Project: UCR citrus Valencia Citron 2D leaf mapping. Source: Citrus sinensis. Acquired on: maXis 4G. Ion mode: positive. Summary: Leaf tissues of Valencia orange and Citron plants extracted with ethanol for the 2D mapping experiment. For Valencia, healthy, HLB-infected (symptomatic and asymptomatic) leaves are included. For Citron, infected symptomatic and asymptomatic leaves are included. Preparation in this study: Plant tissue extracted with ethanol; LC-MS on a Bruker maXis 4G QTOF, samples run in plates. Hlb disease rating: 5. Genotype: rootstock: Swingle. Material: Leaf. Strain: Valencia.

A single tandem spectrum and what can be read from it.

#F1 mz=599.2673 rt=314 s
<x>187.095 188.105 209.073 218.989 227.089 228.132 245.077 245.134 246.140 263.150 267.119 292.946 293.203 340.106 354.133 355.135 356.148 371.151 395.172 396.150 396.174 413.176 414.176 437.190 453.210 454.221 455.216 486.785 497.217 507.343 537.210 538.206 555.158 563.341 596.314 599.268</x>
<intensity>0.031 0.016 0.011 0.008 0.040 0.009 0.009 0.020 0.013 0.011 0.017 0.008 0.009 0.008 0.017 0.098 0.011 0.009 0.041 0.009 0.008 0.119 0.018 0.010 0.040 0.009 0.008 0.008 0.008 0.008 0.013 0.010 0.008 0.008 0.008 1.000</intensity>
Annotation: Mass differences fit C6H10O4 to 453.210.
